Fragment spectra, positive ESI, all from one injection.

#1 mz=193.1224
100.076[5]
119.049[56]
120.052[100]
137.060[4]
The ion is C12H17O2+. Retention time: 8.1 min.

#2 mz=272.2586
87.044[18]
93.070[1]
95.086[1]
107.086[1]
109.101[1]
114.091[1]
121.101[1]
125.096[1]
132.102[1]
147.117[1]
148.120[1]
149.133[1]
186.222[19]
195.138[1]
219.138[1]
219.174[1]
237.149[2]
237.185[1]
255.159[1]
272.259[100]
Likely 3-carboxypropyl-decyl-dimethylazanium, CCCCCCCCCC[N+](C)(C)CCCC(=O)O or a close isomer (C16H34NO2, [M]+). Class: Fatty Acyls. Retention time: 7.6 min.
Candidates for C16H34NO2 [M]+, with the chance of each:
  3-carboxypropyl-decyl-dimethylazanium, CCCCCCCCCC[N+](C)(C)CCCC(=O)O (0.73)
  not listed (0.27)
Annotated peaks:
  87.044 C4H7O2+
  93.070 C7H9+
  95.086 C7H11+
  107.086 C8H11+
  109.101 C8H13+
  114.091 C6H12NO+
  121.101 C9H13+
  125.096 C8H13O+
  132.102 C6H14NO2+
  147.117 C11H15+
  149.133 C11H17+
  186.222 C12H28N+ (loss of C4H6O2)
  272.259 C16H34NO2+ (precursor)

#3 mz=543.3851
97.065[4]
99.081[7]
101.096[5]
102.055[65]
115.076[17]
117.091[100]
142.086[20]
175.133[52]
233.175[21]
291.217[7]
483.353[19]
Fragments with one fitting formula: 142.086 C7H12NO2+, 117.091 C6H13O2+, 115.076 C6H11O2+, 102.055 C4H8NO2+, 99.081 C6H11O+. No confident formula. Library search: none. Retention time: 8.1 min.

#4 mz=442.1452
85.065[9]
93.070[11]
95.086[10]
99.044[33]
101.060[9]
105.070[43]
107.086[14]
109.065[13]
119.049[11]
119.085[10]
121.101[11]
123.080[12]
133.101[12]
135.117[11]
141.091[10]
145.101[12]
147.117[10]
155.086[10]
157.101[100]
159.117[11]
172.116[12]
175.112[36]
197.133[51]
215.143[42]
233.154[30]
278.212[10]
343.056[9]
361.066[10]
Fragments with one fitting formula: 159.117 C12H15+, 157.101 C12H13+, 155.086 C12H11+, 147.117 C11H15+, 145.101 C11H13+, 141.091 C8H13O2+, 135.117 C10H15+, 133.101 C10H13+, 123.080 C8H11O+, 121.101 C9H13+, 119.085 C9H11+, 109.065 C7H9O+, 107.086 C8H11+, 105.070 C8H9+, 101.060 C5H9O2+, 99.044 C5H7O2+, 95.086 C7H11+, 93.070 C7H9+, 85.065 C5H9O+. Formula candidates: C27H21FNO4+ (96% of fragment height); C21H29ClNO5S+ (100% of fragment height). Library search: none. Retention time: 8.3 min.

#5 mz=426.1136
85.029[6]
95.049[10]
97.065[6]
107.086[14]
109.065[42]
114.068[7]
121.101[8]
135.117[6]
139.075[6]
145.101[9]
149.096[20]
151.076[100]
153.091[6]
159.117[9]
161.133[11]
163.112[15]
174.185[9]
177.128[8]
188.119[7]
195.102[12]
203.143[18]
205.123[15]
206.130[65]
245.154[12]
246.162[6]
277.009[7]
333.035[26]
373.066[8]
Fragments with one fitting formula: 174.185 C10H24NO+, 163.112 C11H15O+, 161.133 C12H17+, 159.117 C12H15+, 153.091 C9H13O2+, 151.076 C9H11O2+, 149.096 C10H13O+, 145.101 C11H13+, 139.075 C8H11O2+, 135.117 C10H15+, 121.101 C9H13+, 109.065 C7H9O+, 107.086 C8H11+, 97.065 C6H9O+, 95.049 C6H7O+, 85.029 C4H5O2+. Formula candidates: C13H26NNaO11P+ (100% of fragment height). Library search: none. Retention time: 7.9 min.

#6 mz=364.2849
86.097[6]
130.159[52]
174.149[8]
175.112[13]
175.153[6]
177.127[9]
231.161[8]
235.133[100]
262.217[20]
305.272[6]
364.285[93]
Ion formula probably C22H38NO3+. Retention time: 7.7 min.
Annotated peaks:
  86.097 C5H12N+
  130.159 C8H20N+
  174.149 C9H20NO2+
  175.112 C12H15O+
  177.127 C12H17O+
  235.133 C14H19O3+
  262.217 C17H28NO+
  364.285 C22H38NO3+ (precursor)

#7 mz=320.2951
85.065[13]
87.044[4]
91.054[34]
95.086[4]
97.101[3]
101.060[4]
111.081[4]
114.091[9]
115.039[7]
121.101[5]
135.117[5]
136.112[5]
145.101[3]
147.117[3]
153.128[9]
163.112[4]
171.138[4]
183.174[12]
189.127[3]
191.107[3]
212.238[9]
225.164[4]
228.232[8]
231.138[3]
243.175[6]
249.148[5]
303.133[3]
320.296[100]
Likely formula C21H38NO ([M]+, ion C21H38NO+). Class: Benzene and substituted derivatives. Retention time: 8.2 min.
Candidates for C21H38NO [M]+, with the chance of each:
  benzyl-(2-hydroxydodecyl)-dimethylazanium, CCCCCCCCCCC(O)C[N+](C)(C)Cc1ccccc1 (0.14)
  not listed (0.86)
Annotated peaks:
  85.065 C5H9O+
  91.054 C7H7+
  95.086 C7H11+
  97.101 C7H13+
  111.081 C7H11O+
  114.091 C6H12NO+
  121.101 C9H13+
  135.117 C10H15+
  136.112 C9H14N+
  145.101 C11H13+
  147.117 C11H15+
  153.128 C10H17O+
  163.112 C11H15O+
  183.174 C12H23O+
  212.238 C14H30N+
  228.232 C14H30NO+ (loss of C7H8)
  320.296 C21H38NO+ (precursor)

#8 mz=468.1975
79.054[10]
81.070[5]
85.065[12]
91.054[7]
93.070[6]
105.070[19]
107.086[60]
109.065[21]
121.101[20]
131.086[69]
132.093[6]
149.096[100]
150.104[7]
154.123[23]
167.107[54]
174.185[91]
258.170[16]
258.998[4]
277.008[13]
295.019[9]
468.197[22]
Formula candidates: C21H30N3O9+ (94% of fragment height). If right, neutral C21H29N3O9, [M+H]+. Under C21H30N3O9+: fragments: 295.019 C11H7N2O8+, 258.170 C13H24NO4+, 174.185 C10H24NO+, 167.107 C10H15O2+, 154.123 C9H16NO+, 149.096 C10H13O+, 131.086 C10H11+, 121.101 C9H13+, 109.065 C7H9O+, 107.086 C8H11+, 105.070 C8H9+, 93.070 C7H9+, 91.054 C7H7+, 85.065 C5H9O+, 81.070 C6H9+, 79.054 C6H7+. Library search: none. Retention time: 7.8 min.

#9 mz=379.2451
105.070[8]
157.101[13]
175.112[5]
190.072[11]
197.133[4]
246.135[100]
Fragments with one fitting formula: 157.101 C12H13+, 105.070 C8H9+. No confident formula. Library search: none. Retention time: 8.2 min.

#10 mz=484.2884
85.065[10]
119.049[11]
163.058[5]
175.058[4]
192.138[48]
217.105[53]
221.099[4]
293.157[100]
Fragments with one fitting formula: 85.065 C5H9O+. Formula candidates: C29H42NO3S+ (100% of fragment height). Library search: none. Retention time: 7.9 min.

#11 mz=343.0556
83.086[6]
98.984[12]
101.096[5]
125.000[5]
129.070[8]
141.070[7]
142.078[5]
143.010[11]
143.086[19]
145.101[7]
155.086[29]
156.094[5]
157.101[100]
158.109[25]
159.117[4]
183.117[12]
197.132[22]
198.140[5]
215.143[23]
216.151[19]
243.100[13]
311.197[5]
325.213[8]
Fragments with one fitting formula: 141.070 C11H9+, 129.070 C10H9+, 101.096 C6H13O+, 83.086 C6H11+. Formula candidates: C12H17NaO8P+ (62% of fragment height). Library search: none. Retention time: 8.3 min.

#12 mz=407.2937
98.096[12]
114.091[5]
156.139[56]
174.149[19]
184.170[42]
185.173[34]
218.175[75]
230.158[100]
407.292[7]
Formula candidates: C20H43N2O4S+ (92% of fragment height). Under C20H43N2O4S+: fragments: 230.158 C12H24NOS+, 218.175 C11H24NO3+, 184.170 C11H22NO+, 174.149 C9H20NO2+, 156.139 C9H18NO+, 114.091 C6H12NO+, 98.096 C6H12N+. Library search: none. Retention time: 8.0 min.

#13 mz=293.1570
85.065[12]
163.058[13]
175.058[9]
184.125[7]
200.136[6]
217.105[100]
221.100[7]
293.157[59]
Formula candidates: C17H25O2S+ (83% of fragment height). Under C17H25O2S+: assigned ions: 221.100 C13H17OS+, 217.105 C14H17S+, 175.058 C11H11S+, 163.058 C10H11S+, 85.065 C5H9O+. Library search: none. Retention time: 7.9 min.

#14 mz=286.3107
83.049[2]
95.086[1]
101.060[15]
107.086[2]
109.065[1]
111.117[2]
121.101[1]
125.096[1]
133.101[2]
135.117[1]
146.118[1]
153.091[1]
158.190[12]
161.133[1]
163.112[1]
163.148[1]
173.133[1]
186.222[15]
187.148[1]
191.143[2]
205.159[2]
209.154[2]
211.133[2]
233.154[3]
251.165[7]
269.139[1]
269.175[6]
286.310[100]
Ion formula probably C18H40NO+. Retention time: 7.8 min.

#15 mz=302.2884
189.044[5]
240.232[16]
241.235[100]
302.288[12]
The ion is C17H37N2O2+. What was isolated is the M+1 isotope of that ion. Retention time: 8.5 min.

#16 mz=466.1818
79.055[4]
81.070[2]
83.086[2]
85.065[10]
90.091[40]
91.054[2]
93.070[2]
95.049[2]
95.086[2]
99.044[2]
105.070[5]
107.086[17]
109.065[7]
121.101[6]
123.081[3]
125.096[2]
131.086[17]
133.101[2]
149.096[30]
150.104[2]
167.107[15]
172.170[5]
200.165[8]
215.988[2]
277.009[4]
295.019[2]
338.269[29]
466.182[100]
Fragments with one fitting formula: 172.170 C10H22NO+, 167.107 C10H15O2+, 149.096 C10H13O+, 131.086 C10H11+, 125.096 C8H13O+, 123.081 C8H11O+, 121.101 C9H13+, 109.065 C7H9O+, 107.086 C8H11+, 105.070 C8H9+, 95.086 C7H11+, 93.070 C7H9+, 90.091 C4H12NO+, 85.065 C5H9O+, 83.086 C6H11+, 79.055 C6H7+. No confident formula. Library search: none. Retention time: 7.7 min.

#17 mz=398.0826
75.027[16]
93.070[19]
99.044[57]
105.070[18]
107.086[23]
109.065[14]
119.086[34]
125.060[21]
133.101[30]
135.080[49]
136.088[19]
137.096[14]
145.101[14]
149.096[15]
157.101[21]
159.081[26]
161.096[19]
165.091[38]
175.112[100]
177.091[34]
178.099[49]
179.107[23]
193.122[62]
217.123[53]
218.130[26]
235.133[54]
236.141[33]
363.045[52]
Mass differences fit H2O + NH3 to 363.045. Fragments with one fitting formula: 165.091 C10H13O2+, 157.101 C12H13+, 149.096 C10H13O+, 145.101 C11H13+, 137.096 C9H13O+, 135.080 C9H11O+, 133.101 C10H13+, 125.060 C7H9O2+, 119.086 C9H11+, 109.065 C7H9O+, 107.086 C8H11+, 105.070 C8H9+, 99.044 C5H7O2+, 93.070 C7H9+. Formula candidates: C17H21NO6PS+ (100% of fragment height). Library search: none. Retention time: 8.0 min.

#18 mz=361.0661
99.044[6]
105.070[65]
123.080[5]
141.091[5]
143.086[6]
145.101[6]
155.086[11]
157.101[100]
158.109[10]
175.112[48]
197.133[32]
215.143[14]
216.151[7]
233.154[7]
Fragments with one fitting formula: 157.101 C12H13+, 155.086 C12H11+, 145.101 C11H13+, 143.086 C11H11+, 141.091 C8H13O2+, 105.070 C8H9+, 99.044 C5H7O2+. Formula candidates: C16H18BrN4O+ (80% of fragment height); C19H18ClO3S+ (87% of fragment height). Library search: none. Retention time: 8.3 min.

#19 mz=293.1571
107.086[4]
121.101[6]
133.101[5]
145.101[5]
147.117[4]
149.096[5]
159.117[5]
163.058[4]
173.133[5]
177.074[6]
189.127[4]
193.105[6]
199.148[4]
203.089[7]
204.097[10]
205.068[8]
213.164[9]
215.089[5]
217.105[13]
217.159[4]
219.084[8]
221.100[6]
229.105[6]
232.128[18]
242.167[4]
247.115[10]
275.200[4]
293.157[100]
Mass differences fit C2H6O to 247.115. Formula candidates: C17H25O2S+ (96% of fragment height). Under C17H25O2S+: fragment formulas: 247.115 C15H19OS+, 229.105 C15H17S+, 221.100 C13H17OS+, 219.084 C13H15OS+, 217.159 C15H21O+, 217.105 C14H17S+, 215.089 C14H15S+, 213.164 C16H21+, 205.068 C12H13OS+, 203.089 C13H15S+, 199.148 C15H19+, 193.105 C12H17S+, 189.127 C13H17O+, 177.074 C11H13S+, 173.133 C13H17+, 163.058 C10H11S+, 159.117 C12H15+, 149.096 C10H13O+, 147.117 C11H15+, 145.101 C11H13+, 133.101 C10H13+, 121.101 C9H13+, 107.086 C8H11+. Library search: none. Retention time: 8.3 min.

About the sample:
Source given for the study: environmental samples
Acquired on: Q Exactive
Study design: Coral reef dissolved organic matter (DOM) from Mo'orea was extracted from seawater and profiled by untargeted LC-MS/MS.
Material: seawater DOM (PPL extract)
Method: Q Exactive LC-MS/MS, PPL extract
Setting: coral reef, Mo'orea
Project: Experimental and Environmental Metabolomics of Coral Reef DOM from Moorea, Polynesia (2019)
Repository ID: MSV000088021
